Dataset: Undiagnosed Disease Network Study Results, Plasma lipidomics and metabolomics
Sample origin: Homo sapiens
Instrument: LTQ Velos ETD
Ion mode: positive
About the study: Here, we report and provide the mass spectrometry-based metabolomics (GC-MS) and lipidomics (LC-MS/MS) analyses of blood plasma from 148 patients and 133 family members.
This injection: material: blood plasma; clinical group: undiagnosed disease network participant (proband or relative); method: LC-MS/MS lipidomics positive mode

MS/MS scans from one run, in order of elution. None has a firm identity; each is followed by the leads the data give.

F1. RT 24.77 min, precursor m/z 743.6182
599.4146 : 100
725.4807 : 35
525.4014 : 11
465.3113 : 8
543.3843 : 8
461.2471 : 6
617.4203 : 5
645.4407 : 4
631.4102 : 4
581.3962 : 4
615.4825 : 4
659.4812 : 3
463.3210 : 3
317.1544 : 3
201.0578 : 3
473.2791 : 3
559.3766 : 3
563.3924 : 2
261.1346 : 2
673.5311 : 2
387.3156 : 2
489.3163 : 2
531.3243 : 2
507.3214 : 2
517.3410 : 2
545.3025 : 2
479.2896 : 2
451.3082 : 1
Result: Ion formula probably C47H83O6+. This scan alone may not settle the call. Some main peaks are unassigned, so the spectrum may be mixed.

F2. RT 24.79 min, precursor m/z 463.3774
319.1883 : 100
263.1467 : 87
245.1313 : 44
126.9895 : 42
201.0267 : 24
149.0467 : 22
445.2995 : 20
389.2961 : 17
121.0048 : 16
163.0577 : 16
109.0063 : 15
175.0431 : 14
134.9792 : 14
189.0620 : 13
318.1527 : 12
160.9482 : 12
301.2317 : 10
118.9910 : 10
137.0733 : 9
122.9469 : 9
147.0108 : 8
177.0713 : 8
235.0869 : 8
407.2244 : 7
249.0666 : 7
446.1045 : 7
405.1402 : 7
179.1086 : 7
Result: Ion formula C29H51O4+; adduct and structure open. This scan alone may not settle the call. Some main peaks are unassigned, so the spectrum may be mixed.

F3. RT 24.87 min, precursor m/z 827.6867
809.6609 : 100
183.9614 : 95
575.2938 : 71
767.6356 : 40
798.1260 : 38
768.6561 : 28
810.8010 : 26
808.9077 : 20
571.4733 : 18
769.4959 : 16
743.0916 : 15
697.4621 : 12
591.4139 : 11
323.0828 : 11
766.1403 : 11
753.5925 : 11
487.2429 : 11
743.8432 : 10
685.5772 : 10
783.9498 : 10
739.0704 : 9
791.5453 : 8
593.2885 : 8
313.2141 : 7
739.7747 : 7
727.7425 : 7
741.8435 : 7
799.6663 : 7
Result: Ion formula probably C51H91N2O6+. This ion alone may not settle the call.

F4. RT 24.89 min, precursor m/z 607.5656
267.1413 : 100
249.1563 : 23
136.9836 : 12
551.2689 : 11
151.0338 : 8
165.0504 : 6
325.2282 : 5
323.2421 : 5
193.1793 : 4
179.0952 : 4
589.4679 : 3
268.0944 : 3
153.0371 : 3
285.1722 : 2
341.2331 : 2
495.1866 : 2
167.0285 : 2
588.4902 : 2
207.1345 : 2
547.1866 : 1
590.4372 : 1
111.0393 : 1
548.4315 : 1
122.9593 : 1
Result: Ion formula C39H75O4+; adduct and structure open. This scan alone may not settle the call.

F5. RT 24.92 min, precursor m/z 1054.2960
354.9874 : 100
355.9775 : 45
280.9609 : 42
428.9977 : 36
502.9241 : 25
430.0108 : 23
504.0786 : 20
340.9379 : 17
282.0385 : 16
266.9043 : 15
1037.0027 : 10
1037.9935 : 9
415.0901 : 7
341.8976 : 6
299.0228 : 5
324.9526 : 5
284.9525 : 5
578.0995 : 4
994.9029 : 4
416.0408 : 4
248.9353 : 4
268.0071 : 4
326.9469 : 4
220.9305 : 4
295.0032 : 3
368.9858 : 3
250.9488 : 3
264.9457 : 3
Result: Likely siloxane background ion. This scan alone may not settle the call. (p = 0.93)

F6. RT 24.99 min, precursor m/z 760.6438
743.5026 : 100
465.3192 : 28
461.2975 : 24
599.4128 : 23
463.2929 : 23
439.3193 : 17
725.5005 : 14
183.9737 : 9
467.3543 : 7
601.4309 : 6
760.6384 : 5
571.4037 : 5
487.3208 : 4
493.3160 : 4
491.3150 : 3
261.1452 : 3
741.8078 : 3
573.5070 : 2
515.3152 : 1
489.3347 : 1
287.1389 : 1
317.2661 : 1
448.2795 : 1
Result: Ion formula C47H86NO6+; adduct and structure open. This scan alone may not settle the call. Some main peaks are unassigned, so the spectrum may be mixed.

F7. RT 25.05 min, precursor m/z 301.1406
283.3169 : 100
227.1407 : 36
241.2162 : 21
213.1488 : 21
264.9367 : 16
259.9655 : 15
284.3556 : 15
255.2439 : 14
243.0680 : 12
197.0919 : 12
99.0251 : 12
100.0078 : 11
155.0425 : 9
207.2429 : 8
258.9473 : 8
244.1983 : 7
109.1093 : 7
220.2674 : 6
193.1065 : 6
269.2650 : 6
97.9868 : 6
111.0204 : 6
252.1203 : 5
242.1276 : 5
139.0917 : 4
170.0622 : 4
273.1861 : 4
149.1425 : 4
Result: Ion formula probably C16H22NaO4+. This scan alone may not settle the call. Some main peaks are unassigned, so the spectrum may be mixed.

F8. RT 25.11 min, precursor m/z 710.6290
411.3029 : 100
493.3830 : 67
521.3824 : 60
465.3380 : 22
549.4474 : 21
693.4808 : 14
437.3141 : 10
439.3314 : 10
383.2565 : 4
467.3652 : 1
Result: Ion formula C43H84NO6+; adduct and structure open. This scan alone may not settle the call. Some main peaks are unassigned, so the spectrum may be mixed.

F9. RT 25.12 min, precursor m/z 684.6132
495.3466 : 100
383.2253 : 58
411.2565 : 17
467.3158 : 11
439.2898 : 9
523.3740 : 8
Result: Ion formula probably C41H82NO6+. Some main peaks are unassigned, so the spectrum may be mixed.

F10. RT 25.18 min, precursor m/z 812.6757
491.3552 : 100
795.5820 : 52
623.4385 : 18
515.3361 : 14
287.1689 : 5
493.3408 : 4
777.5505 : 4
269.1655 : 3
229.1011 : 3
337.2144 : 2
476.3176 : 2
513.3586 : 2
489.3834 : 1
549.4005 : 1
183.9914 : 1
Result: Ion formula C51H90NO6+; adduct and structure open. This scan alone may not settle the call. Some main peaks are unassigned, so the spectrum may be mixed.

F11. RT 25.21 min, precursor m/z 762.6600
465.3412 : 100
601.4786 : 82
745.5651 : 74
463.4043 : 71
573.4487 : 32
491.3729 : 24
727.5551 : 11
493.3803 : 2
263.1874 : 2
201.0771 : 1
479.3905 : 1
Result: Ion formula C47H88NO6+; adduct and structure open. This scan alone may not settle the call. Some main peaks are unassigned, so the spectrum may be mixed.

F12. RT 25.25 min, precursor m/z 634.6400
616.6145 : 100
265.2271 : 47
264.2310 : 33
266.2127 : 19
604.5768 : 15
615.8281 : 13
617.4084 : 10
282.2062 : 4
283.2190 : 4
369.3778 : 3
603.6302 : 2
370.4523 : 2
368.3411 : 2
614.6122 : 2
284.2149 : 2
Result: Tentatively the lipid Cer 42:1;O2 (C42H83NO3, [M+H-H2O]+). What was isolated is the M+2 isotope of that ion. (p = 0.53)

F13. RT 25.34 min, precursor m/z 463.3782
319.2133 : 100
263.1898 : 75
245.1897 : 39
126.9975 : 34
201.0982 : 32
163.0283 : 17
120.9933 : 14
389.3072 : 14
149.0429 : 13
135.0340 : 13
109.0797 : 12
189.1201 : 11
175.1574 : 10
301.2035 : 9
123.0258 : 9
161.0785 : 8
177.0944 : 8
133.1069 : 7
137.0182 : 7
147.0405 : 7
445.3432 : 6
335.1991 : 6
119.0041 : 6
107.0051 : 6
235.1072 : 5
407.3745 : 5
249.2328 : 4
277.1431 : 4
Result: Ion formula C29H51O4+; adduct and structure open. This scan alone may not settle the call. Some main peaks are unassigned, so the spectrum may be mixed.

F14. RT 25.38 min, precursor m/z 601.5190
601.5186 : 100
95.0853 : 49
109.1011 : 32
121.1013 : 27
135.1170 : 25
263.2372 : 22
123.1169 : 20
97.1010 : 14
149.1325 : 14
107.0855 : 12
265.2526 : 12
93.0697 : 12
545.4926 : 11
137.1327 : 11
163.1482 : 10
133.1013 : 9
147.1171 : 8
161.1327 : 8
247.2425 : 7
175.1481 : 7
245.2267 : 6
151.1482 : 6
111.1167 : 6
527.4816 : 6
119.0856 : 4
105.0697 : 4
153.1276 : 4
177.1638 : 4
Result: Fragment formulas: 121.1013 C9H13+, 109.1011 C8H13+, 95.0853 C7H11+. Ion formula probably C39H69O4+. (p = 0.85)

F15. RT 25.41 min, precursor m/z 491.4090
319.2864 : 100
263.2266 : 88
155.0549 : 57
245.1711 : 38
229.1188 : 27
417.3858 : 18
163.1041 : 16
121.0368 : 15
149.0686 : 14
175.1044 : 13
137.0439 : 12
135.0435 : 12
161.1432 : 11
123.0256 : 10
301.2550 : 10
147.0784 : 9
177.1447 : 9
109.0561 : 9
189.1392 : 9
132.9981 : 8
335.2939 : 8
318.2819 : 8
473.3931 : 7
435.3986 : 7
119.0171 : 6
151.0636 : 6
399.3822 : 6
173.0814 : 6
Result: Ion formula C31H55O4+; adduct and structure open. This scan alone may not settle the call. Some main peaks are unassigned, so the spectrum may be mixed.

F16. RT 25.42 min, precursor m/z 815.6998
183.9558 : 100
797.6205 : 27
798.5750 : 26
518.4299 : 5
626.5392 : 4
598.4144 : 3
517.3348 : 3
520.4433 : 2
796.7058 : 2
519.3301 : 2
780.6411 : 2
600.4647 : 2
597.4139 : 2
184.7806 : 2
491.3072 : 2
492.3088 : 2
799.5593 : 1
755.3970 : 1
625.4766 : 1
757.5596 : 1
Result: Ion formula probably C47H96N2O6P+.

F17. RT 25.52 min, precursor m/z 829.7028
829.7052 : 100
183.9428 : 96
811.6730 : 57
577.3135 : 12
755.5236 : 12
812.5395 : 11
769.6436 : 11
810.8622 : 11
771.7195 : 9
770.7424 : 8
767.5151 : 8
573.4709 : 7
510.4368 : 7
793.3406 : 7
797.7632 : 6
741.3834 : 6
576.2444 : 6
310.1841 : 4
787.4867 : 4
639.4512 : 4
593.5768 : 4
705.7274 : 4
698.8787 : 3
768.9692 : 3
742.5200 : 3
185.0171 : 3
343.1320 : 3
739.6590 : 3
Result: Ion formula probably C51H93N2O6+. This ion alone may not settle the call.

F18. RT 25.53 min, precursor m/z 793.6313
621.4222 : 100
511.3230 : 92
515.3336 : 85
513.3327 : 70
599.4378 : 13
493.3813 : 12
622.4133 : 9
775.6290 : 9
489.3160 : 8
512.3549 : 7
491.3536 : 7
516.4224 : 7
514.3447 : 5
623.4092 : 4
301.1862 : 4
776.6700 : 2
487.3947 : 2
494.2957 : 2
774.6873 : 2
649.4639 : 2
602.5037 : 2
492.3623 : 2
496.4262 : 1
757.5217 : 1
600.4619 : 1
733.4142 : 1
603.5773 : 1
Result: Ion formula C49H86NaO6+; adduct and structure open. This scan alone may not settle the call.

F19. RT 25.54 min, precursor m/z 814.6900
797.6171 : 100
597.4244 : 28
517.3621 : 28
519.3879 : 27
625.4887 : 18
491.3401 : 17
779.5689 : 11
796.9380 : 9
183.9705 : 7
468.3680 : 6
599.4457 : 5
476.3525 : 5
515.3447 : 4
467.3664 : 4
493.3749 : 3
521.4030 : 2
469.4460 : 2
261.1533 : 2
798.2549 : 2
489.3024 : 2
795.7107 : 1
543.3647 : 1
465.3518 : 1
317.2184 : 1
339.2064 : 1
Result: Ion formula C51H92NO6+; adduct and structure open. This scan alone may not settle the call. Some main peaks are unassigned, so the spectrum may be mixed.
